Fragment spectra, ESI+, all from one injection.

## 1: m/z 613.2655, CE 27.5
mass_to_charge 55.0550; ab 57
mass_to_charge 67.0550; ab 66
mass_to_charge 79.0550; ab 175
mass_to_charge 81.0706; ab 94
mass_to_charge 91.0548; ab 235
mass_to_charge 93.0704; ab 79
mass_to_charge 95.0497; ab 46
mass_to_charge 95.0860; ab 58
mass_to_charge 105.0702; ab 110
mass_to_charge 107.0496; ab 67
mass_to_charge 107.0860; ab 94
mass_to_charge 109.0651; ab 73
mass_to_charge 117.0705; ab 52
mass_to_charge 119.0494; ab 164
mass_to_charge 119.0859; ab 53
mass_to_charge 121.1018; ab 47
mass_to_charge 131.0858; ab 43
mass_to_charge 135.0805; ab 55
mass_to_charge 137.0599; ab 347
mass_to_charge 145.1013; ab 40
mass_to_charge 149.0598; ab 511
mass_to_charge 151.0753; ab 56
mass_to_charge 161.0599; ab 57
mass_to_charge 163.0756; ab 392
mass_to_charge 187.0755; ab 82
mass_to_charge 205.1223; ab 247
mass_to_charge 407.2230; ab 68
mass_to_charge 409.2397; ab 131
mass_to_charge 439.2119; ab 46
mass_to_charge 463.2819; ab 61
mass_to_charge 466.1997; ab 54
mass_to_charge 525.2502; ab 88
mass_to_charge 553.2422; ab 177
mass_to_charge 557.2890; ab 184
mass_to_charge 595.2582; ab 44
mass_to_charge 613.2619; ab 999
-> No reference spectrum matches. Formula: undetermined. Low-mass fragments fit 137.0599 C8H9O2+, 107.0860 C8H11+, 105.0702 C8H9+, 93.0704 C7H9+, 91.0548 C7H7+.

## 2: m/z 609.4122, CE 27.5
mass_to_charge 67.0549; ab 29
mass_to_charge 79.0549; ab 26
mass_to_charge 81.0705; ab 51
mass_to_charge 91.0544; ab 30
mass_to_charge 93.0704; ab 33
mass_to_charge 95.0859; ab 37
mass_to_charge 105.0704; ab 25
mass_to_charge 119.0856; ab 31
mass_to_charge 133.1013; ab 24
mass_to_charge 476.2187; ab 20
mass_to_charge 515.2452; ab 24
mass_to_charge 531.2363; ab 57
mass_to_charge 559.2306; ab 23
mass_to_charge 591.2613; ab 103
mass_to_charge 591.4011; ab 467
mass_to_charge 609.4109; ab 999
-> Best ion formula, uncertain: C36H58NaO6+.

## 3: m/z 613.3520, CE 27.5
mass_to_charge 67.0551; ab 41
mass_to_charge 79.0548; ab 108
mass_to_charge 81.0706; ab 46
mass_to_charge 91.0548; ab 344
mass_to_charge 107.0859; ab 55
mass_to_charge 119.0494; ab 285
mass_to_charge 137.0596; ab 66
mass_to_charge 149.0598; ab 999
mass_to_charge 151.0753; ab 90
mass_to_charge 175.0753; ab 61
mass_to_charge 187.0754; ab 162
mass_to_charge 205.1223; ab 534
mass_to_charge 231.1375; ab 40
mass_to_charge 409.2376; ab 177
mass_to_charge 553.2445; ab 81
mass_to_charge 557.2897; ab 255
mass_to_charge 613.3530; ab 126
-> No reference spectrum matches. Formula candidates: C39H49O6+, score 0.74. Top candidate: [M+H]+ of C39H48O6. Neutral losses: C4H8 to 557.2897. Low-mass fragments fit 107.0859 C8H11+, 91.0548 C7H7+, 79.0548 C6H7+.

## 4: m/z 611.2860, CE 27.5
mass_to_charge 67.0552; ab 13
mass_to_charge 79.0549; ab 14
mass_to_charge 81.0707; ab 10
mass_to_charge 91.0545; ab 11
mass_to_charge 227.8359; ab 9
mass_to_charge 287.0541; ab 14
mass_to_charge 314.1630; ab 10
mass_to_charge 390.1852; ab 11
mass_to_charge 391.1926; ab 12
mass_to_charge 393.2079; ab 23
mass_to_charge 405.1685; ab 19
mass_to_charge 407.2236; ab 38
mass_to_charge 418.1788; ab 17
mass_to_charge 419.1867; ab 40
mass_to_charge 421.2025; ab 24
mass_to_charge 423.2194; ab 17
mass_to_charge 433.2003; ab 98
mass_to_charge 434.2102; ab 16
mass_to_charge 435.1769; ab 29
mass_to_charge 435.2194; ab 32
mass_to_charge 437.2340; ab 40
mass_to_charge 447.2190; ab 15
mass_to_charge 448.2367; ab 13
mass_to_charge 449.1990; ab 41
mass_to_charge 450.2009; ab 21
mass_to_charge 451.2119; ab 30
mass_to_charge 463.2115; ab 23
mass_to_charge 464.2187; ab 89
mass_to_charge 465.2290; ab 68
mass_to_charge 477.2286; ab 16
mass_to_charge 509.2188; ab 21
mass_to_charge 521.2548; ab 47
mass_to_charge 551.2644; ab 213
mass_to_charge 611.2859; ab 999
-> C35H39N4O6+; most likely C35H38N4O6 as [M+H]+. No structure assigned. Class: Tetrapyrroles and derivatives.

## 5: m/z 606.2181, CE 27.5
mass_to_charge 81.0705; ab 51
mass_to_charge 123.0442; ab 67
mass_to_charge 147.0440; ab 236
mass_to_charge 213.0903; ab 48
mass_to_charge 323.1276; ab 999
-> C29H36NO13+; most likely C29H32O13 as [M+NH4]+. No structure assigned. Class: Isoflavonoids.

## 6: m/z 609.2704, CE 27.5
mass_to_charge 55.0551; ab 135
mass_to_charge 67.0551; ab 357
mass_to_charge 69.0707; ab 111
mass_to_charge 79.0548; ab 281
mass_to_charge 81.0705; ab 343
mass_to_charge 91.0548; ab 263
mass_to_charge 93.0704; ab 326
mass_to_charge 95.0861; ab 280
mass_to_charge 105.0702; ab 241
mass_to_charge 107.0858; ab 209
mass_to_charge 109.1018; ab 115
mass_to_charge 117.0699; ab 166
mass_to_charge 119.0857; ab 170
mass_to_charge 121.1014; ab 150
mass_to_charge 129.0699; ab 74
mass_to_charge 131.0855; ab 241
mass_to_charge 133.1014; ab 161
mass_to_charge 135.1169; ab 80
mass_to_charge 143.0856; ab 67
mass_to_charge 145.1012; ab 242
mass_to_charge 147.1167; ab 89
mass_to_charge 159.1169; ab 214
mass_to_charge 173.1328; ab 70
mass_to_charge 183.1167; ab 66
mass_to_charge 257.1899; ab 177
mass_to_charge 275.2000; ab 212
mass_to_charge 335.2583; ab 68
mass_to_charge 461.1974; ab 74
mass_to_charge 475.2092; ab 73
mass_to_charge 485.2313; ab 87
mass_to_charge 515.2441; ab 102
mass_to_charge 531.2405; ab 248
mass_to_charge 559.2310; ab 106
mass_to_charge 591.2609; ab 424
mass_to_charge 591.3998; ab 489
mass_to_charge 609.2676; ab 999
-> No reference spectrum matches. Formula: undetermined. Neutral losses: H2O to 591.2609. Low-mass fragments fit 95.0861 C7H11+, 93.0704 C7H9+, 91.0548 C7H7+, 81.0705 C6H9+, 79.0548 C6H7+.

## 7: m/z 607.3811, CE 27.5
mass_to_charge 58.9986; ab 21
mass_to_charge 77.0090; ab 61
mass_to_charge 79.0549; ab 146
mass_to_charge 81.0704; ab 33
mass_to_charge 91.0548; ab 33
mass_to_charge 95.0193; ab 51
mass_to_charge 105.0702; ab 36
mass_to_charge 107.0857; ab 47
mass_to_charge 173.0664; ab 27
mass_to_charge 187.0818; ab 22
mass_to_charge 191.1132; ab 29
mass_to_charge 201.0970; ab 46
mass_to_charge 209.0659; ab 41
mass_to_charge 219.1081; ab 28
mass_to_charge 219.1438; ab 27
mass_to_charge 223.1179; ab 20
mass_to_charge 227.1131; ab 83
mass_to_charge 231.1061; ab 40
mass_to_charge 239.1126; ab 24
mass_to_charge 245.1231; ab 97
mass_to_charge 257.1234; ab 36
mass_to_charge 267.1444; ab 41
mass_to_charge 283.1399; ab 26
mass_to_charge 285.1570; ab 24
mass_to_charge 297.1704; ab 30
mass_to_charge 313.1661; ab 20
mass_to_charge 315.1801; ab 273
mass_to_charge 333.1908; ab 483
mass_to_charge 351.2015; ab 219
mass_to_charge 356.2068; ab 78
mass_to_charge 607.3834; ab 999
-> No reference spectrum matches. Formula: undetermined. Low-mass fragments fit 107.0857 C8H11+, 105.0702 C8H9+, 91.0548 C7H7+, 81.0704 C6H9+.

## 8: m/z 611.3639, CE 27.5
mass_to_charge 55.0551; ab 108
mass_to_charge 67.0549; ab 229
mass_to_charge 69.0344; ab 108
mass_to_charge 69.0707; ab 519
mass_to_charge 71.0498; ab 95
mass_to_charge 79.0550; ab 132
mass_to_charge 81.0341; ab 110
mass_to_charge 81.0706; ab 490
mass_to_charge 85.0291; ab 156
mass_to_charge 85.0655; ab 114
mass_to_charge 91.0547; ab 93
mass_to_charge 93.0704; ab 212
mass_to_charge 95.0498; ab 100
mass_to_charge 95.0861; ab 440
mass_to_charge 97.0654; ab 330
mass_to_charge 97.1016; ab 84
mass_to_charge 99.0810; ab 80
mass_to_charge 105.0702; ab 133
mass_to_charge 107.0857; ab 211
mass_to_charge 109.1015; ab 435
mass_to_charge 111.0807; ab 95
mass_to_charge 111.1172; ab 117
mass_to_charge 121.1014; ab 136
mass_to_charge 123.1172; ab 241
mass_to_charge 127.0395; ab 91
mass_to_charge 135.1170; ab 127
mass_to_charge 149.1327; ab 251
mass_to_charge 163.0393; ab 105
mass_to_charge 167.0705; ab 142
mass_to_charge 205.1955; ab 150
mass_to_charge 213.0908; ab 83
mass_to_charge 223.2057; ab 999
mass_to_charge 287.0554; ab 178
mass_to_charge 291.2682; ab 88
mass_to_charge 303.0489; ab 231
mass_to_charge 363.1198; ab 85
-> Best ion formula, uncertain: C29H55O13+.

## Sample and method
Organism listed for the study: Morus alba
Mass spectrometer: Q Exactive
Study: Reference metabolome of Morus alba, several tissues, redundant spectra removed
